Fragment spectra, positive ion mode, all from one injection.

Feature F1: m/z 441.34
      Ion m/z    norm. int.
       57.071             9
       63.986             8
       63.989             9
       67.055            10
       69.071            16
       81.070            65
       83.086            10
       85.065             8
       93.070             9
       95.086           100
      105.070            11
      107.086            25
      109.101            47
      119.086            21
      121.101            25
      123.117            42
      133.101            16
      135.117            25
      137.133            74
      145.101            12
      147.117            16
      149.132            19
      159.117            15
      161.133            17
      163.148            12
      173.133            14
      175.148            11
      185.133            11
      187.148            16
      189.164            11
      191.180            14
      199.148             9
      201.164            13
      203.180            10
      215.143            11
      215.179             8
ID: Small ions: 137.133 C10H17+, 123.117 C9H15+, 109.101 C8H13+, 95.086 C7H11+, 81.070 C6H9+. No formula scored well. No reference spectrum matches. tR 309 s.

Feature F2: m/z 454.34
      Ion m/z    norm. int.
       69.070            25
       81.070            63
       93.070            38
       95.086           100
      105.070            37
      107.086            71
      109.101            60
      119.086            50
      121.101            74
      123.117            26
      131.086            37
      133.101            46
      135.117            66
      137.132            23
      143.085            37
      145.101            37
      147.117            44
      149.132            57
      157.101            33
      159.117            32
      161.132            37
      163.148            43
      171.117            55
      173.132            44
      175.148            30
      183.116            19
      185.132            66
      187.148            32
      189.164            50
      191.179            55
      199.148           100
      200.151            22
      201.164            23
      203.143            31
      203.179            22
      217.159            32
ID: Composition C30H45O3+; not identified further. What was isolated is the M+1 isotope of that ion. Confidence 0.93. tR 309 s.

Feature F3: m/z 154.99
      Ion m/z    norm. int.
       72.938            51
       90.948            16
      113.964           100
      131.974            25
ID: Likely inorganic or metal-containing ion. Confidence 0.80. tR 310 s.

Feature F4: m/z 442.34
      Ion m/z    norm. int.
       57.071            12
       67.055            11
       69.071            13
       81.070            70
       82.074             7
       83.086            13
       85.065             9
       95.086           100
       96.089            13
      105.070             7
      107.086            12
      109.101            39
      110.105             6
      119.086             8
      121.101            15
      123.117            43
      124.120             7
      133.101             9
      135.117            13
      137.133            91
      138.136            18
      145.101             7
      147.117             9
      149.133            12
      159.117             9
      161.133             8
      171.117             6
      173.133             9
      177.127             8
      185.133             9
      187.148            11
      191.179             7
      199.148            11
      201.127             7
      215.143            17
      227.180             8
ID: Composition C29H45O3+; not identified further. What was isolated is the M+1 isotope of that ion. Confidence 0.97. tR 310 s.

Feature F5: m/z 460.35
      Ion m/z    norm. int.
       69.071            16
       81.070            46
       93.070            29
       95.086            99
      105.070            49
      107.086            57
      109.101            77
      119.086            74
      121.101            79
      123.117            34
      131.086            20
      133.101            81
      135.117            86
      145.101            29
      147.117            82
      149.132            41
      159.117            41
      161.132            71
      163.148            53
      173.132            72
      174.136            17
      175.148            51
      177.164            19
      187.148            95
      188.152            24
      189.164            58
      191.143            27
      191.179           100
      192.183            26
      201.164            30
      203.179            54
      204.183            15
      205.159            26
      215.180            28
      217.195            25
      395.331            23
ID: Likely formula C29H46O4 ([M+H]+, ion C29H47O4+). Likely class: Prenol lipids. What was isolated is the M+1 isotope of that ion. Confidence 0.89. tR 310 s.

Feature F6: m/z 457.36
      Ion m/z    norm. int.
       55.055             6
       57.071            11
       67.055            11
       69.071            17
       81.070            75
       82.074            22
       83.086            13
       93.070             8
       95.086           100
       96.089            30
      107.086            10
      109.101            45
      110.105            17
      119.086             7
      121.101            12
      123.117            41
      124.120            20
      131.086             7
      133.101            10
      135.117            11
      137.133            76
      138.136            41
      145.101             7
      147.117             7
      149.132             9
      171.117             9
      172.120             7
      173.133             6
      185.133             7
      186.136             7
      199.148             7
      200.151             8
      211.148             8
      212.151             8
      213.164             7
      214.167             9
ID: Small ions: 137.133 C10H17+, 123.117 C9H15+, 109.101 C8H13+, 95.086 C7H11+, 81.070 C6H9+. No formula scored well. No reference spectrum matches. tR 311 s.

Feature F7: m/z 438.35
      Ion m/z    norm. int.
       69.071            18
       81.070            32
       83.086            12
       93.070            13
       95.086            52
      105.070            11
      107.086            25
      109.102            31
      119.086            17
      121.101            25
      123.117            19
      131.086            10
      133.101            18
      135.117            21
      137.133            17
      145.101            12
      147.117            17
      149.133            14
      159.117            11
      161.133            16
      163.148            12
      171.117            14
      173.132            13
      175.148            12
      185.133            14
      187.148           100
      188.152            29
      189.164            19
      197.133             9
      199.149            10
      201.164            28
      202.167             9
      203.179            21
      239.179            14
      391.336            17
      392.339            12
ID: Small ions: 121.101 C9H13+, 109.102 C8H13+, 107.086 C8H11+, 95.086 C7H11+, 81.070 C6H9+. No formula scored well. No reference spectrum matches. tR 312 s.

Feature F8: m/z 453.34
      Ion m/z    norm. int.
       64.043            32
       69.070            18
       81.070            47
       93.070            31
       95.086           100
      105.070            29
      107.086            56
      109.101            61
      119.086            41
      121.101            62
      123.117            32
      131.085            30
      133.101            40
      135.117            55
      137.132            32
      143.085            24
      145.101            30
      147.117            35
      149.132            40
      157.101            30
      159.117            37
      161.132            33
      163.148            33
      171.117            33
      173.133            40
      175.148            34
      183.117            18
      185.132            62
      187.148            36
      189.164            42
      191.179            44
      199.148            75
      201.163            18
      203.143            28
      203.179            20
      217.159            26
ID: Small ions: 135.117 C10H15+, 121.101 C9H13+, 109.101 C8H13+, 107.086 C8H11+, 95.086 C7H11+. No formula scored well. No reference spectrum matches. tR 312 s.

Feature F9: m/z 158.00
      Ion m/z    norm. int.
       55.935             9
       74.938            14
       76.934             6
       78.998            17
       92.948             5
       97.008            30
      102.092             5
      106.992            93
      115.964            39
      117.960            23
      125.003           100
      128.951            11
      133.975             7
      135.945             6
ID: Likely inorganic or metal-containing ion. This scan alone may not settle the call. Confidence 0.78. tR 313 s.

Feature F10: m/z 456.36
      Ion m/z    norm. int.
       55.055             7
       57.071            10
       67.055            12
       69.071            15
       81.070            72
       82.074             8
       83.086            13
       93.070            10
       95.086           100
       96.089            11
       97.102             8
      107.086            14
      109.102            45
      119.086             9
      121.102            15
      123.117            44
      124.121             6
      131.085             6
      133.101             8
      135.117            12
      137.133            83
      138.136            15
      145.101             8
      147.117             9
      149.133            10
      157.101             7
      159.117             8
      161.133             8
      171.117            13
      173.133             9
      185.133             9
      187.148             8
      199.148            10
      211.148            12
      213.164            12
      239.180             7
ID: Small ions: 137.133 C10H17+, 123.117 C9H15+, 109.102 C8H13+, 95.086 C7H11+, 81.070 C6H9+. No formula scored well. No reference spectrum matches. tR 314 s.

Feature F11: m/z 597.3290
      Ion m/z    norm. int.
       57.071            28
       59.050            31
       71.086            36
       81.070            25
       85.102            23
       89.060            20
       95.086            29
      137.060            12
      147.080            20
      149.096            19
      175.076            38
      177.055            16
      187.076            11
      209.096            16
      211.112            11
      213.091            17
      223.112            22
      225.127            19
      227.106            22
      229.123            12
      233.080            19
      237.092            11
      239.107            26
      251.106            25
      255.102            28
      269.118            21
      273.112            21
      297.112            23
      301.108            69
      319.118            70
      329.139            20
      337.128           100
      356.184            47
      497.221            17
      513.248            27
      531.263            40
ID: Small ions: 95.086 C7H11+, 85.102 C6H13+, 81.070 C6H9+, 71.086 C5H11+, 59.050 C3H7O+. No formula scored well. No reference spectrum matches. tR 314 s.

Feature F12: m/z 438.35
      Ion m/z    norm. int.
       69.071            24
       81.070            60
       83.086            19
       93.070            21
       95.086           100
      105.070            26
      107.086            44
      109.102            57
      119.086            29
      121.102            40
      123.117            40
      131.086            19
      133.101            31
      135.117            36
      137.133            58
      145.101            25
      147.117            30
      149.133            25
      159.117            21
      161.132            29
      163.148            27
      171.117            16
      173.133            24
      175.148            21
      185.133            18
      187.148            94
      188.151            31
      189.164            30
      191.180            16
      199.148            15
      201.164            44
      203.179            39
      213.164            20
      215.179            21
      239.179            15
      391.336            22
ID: Small ions: 137.133 C10H17+, 109.102 C8H13+, 107.086 C8H11+, 95.086 C7H11+, 81.070 C6H9+. No formula scored well. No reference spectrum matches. tR 315 s.

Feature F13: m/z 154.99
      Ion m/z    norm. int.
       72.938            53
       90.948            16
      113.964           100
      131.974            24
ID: Likely inorganic or metal-containing ion. Confidence 0.80. tR 315 s.

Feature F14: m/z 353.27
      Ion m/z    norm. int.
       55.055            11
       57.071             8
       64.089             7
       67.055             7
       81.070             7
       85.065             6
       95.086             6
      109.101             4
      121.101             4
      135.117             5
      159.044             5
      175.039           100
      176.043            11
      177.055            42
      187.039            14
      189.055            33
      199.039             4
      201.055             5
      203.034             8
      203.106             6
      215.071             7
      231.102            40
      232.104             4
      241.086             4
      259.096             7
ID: Small ions: 95.086 C7H11+, 85.065 C5H9O+, 81.070 C6H9+, 67.055 C5H7+. No formula scored well. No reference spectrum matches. tR 316 s.

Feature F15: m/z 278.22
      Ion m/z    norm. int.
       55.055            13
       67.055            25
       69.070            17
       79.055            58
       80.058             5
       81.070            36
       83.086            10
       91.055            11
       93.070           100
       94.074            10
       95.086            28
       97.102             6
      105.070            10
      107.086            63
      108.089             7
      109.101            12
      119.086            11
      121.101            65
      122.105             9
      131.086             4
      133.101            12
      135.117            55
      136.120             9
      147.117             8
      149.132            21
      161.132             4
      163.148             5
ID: Ion formula probably C18H29O2+. What was isolated is the M+1 isotope of that ion. Confidence 0.70. tR 316 s.

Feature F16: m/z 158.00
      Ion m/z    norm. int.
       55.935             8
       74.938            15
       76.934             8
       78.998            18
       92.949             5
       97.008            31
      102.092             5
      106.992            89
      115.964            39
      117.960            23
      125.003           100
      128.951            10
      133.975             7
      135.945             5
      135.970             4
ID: Likely inorganic or metal-containing ion. This scan alone may not settle the call. Confidence 0.78. tR 317 s.

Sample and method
Source: Euphorbiaceae
Acquired on: Q-Exactive Plus
Preparation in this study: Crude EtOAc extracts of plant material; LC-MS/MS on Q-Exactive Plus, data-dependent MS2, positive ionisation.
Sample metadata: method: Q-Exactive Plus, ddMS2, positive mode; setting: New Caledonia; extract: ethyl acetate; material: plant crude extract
Dataset: New Caledonian Euphorbiaceae part2
